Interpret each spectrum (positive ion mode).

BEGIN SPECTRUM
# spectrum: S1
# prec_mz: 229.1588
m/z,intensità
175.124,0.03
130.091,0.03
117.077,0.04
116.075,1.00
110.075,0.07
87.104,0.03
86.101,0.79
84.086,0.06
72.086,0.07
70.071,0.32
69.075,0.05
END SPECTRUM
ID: Ion formula probably C16H21O+. May be an in-source fragment. Much of the strong signal is not assigned to this ion. Retention 148 s.

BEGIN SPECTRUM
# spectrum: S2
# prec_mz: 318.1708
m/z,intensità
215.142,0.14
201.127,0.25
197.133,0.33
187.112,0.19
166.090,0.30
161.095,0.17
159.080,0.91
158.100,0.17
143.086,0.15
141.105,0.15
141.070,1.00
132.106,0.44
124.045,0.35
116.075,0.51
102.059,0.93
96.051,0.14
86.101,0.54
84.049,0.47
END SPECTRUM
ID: No formula scored well. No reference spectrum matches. Retention 122 s.

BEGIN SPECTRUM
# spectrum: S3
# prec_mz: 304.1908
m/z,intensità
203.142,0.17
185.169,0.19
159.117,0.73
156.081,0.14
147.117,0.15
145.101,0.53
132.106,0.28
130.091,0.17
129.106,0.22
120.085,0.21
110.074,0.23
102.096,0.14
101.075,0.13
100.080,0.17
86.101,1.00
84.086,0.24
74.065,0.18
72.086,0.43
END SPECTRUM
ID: No formula scored well. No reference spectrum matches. Retention 145 s.

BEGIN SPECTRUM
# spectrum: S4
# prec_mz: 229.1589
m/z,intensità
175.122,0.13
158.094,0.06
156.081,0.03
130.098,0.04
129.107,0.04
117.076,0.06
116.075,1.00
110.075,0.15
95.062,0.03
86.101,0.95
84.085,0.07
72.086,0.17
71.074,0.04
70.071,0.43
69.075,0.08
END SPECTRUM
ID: Ion formula probably C16H21O+. May be an in-source fragment. Much of the strong signal is not assigned to this ion. Retention 145 s.

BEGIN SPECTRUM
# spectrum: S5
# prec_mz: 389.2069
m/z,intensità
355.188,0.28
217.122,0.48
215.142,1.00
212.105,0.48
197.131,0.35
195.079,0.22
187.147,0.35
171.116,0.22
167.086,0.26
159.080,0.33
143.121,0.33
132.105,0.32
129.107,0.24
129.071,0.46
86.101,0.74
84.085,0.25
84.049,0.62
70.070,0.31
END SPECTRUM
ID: C16H29N4O7+; most likely C16H28N4O7 as [M+H]+. No structure assigned. A better scan would help confirm this. Retention 144 s.
Peaks:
129.071 C10H9+
167.086 C13H11+
195.079 C9H11N2O3+ (loss of C7H18N2O4)
197.131 C10H17N2O2+ (loss of C6H12N2O5)
212.105 C9H14N3O3+ (loss of C7H15NO4)
217.122 C14H17O2+ (loss of C2H12N4O5)
Candidates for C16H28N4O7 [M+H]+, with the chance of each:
Gln-Glu-Ile, CCC(C)C(NC(=O)C(CCC(=O)O)NC(=O)C(N)CCC(N)=O)C(=O)O, p=5%
Gln-Glu-Leu, CC(C)CC(NC(=O)C(CCC(=O)O)NC(=O)C(N)CCC(N)=O)C(=O)O, p=4%
Glu-Gln-Leu, CC(C)CC(NC(=O)C(CCC(N)=O)NC(=O)C(N)CCC(=O)O)C(=O)O, p=3%
none of these, p=88%

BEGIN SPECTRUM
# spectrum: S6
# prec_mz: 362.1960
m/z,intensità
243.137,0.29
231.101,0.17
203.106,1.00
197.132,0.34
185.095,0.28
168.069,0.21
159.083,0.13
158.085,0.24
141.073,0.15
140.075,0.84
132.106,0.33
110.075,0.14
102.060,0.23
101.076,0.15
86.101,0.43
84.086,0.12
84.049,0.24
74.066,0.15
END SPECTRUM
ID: Ion formula probably C15H28N3O7+. A better scan would help confirm this. Much of the strong signal is not assigned to this ion. Retention 158 s.

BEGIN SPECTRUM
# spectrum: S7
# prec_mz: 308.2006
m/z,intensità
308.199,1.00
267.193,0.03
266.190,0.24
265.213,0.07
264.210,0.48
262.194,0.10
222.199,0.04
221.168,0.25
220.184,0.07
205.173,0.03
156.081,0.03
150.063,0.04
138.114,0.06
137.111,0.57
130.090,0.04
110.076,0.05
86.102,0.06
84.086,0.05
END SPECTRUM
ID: Ion formula probably C16H26N3O3+. A better scan would help confirm this. Retention 157 s.

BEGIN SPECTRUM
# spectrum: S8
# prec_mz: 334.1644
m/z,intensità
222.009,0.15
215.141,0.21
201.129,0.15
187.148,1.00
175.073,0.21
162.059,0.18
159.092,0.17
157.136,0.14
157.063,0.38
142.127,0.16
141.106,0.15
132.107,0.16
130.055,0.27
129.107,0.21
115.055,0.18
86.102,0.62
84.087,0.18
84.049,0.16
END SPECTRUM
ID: No formula scored well. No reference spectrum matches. Retention 90 s.

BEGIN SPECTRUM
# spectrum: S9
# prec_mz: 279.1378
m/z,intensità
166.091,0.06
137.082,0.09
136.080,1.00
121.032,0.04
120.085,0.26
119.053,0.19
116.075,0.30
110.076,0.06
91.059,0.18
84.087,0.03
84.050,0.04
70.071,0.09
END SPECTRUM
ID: Ion formula probably C14H19N2O4+. A better scan would help confirm this. Much of the strong signal is not assigned to this ion. Retention 138 s.

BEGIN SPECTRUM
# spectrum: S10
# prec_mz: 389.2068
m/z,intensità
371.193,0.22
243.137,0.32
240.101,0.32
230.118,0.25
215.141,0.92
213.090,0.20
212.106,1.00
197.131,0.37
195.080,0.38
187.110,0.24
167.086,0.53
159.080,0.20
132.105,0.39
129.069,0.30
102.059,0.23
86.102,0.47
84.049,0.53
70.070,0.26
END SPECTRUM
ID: C16H29N4O7+; most likely C16H28N4O7 as [M+H]+. No structure assigned. A better scan would help confirm this. Retention 147 s.
Peaks:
129.069 C10H9+
167.086 C13H11+
187.110 C8H15N2O3+
197.131 C10H17N2O2+ (loss of C6H12N2O5)
213.090 C9H13N2O4+ (loss of C7H16N2O3)
215.141 C10H19N2O3+ (loss of C6H10N2O4)
230.118 C14H16NO2+ (loss of C2H13N3O5)
240.101 C10H14N3O4+ (loss of C6H15NO3)
371.193 C16H27N4O6+ (loss of H2O)
Candidates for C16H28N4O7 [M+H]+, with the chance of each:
Gln-Glu-Ile, CCC(C)C(NC(=O)C(CCC(=O)O)NC(=O)C(N)CCC(N)=O)C(=O)O, p=5%
Gln-Glu-Leu, CC(C)CC(NC(=O)C(CCC(=O)O)NC(=O)C(N)CCC(N)=O)C(=O)O, p=4%
Glu-Gln-Leu, CC(C)CC(NC(=O)C(CCC(N)=O)NC(=O)C(N)CCC(=O)O)C(=O)O, p=3%
none of these, p=88%

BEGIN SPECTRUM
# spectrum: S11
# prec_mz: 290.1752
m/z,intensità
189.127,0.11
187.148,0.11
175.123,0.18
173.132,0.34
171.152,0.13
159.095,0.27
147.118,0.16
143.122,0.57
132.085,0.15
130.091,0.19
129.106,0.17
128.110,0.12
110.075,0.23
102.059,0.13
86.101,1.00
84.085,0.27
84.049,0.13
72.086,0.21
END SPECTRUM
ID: Ion formula probably C12H24N3O5+. A better scan would help confirm this. Much of the strong signal is not assigned to this ion. Retention 75 s.

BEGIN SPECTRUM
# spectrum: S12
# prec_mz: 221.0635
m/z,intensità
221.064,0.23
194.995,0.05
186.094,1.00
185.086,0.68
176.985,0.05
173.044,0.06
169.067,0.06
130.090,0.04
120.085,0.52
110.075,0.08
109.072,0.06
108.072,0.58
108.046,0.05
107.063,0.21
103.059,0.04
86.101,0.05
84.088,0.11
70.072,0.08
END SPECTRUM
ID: Ion formula probably C9H15Cl2N2+. Retention 135 s.
Peaks:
107.063 C5H12Cl+ (loss of C4H3ClN2)
185.086 C9H14ClN2+ (loss of HCl)
221.064 C9H15Cl2N2+ (precursor)

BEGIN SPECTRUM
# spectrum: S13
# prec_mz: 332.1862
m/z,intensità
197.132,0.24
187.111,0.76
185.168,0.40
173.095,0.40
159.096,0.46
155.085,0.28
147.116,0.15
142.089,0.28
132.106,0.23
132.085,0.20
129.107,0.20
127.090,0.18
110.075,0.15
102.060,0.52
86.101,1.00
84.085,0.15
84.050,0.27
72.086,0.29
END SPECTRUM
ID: Ion formula probably C19H26NO4+. A better scan would help confirm this. Much of the strong signal is not assigned to this ion. Retention 149 s.

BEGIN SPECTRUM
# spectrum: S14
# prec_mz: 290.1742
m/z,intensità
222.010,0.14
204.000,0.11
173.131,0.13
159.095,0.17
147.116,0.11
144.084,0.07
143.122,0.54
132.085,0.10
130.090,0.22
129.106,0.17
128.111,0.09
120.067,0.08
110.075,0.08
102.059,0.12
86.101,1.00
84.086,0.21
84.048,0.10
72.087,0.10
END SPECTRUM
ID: Ion formula probably C12H24N3O5+. A better scan would help confirm this. Much of the strong signal is not assigned to this ion. Retention 80 s.

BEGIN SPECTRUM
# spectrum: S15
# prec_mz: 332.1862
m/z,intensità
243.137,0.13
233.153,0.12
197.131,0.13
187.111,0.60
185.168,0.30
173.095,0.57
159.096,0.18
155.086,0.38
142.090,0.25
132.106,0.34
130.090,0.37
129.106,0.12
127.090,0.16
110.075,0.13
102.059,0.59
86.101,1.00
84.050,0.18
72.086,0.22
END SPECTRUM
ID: Ion formula probably C19H26NO4+. A better scan would help confirm this. Much of the strong signal is not assigned to this ion. Retention 150 s.

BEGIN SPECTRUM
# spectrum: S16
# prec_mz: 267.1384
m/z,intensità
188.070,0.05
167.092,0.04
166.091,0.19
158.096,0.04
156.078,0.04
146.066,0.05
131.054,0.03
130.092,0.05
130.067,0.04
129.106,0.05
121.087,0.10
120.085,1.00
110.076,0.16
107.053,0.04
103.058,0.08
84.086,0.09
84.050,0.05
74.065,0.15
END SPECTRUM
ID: Ion formula probably C18H19O2+. This spectrum alone may not be enough to confirm it. Much of the strong signal is not assigned to this ion. Retention 126 s.

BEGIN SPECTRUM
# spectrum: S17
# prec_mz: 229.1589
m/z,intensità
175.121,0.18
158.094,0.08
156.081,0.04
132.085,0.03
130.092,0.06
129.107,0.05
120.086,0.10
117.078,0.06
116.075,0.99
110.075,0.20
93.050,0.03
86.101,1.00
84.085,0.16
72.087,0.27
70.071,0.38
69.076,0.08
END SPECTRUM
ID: Ion formula probably C16H21O+. May be an in-source fragment. Much of the strong signal is not assigned to this ion. Retention 143 s.

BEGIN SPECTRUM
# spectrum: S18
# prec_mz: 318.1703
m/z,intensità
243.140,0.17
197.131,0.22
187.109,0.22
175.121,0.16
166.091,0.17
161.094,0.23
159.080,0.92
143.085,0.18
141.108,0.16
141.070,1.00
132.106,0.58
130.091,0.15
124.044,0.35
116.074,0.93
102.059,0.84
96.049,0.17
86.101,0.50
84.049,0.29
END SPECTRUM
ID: Precursor loses C2H5NO2 to 243.140. No formula scored well. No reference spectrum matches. Retention 120 s.

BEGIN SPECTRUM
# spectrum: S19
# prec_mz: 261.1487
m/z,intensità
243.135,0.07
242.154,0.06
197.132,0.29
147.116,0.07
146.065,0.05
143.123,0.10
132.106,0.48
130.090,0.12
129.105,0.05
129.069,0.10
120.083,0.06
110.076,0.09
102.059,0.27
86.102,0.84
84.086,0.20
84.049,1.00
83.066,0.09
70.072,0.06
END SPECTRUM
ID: Precursor loses CH2O2 + H2O to 197.132, C5H7NO3 to 132.106. No formula scored well. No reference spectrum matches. Retention 76 s.

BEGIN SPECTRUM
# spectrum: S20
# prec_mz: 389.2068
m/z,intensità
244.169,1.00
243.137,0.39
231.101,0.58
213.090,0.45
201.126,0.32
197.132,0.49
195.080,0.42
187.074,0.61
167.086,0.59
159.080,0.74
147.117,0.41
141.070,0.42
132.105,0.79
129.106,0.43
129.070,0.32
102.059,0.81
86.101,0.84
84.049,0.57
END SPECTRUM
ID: C16H29N4O7+; most likely C16H28N4O7 as [M+H]+. No structure assigned. A better scan would help confirm this. Retention 157 s.
Peaks:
129.070 C10H9+
141.070 C11H9+
147.117 C11H15+
167.086 C13H11+
187.074 C7H11N2O4+
201.126 C9H17N2O3+ (loss of C7H12N2O4)
243.137 C11H19N2O4+ (loss of C5H10N2O3)
Candidates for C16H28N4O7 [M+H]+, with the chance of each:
Gln-Glu-Ile, CCC(C)C(NC(=O)C(CCC(=O)O)NC(=O)C(N)CCC(N)=O)C(=O)O, p=5%
Gln-Glu-Leu, CC(C)CC(NC(=O)C(CCC(=O)O)NC(=O)C(N)CCC(N)=O)C(=O)O, p=4%
Glu-Gln-Leu, CC(C)CC(NC(=O)C(CCC(N)=O)NC(=O)C(N)CCC(=O)O)C(=O)O, p=3%
none of these, p=88%

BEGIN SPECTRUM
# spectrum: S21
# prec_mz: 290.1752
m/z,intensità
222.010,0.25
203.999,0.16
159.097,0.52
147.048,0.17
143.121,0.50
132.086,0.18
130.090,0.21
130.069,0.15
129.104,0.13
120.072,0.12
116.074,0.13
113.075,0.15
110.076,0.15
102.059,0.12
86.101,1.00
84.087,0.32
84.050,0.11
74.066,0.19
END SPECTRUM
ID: Ion formula probably C12H24N3O5+. A better scan would help confirm this. Much of the strong signal is not assigned to this ion. Retention 92 s.

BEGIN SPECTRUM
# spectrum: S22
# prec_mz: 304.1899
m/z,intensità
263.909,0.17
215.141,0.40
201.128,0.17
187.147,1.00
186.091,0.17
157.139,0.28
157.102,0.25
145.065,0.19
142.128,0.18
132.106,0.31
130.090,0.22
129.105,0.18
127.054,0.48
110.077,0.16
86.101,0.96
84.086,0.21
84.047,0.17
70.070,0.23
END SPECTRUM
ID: Ion formula probably C13H26N3O5+. A better scan would help confirm this. Much of the strong signal is not assigned to this ion. Retention 83 s.

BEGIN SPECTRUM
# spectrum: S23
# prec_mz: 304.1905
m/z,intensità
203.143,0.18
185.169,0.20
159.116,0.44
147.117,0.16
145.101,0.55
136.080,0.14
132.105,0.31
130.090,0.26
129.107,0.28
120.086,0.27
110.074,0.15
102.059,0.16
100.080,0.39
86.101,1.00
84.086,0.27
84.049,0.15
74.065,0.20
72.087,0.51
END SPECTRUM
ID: No formula scored well. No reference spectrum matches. Retention 146 s.

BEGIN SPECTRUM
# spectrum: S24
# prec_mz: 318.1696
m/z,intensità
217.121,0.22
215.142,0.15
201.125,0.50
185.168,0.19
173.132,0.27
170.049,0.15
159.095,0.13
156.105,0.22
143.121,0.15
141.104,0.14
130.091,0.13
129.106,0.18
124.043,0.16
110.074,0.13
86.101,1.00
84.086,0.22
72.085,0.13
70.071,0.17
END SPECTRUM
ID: No formula scored well. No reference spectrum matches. Retention 89 s.

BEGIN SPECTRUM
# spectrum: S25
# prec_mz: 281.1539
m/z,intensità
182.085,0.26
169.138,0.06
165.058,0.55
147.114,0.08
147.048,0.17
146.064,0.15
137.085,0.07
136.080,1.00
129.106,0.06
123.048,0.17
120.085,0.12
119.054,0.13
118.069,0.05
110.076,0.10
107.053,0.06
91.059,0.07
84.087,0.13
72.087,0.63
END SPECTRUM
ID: Ion formula probably C14H21N2O4+. A better scan would help confirm this. Much of the strong signal is not assigned to this ion. Retention 82 s.

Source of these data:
Organism or sample type: Mus musculus
MS platform: impact
Study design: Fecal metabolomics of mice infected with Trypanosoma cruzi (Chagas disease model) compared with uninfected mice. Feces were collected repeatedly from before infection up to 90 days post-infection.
Latitude and longitude as deposited: 32.84 N, 117.26 W
Material: feces
Treatment: uninfected control
Infection phase: post
Extract: 50% methanol
Health: healthy
Time: day 64 post-infection
Method: LC-MS C18 positive ESI, maXis Impact
Repository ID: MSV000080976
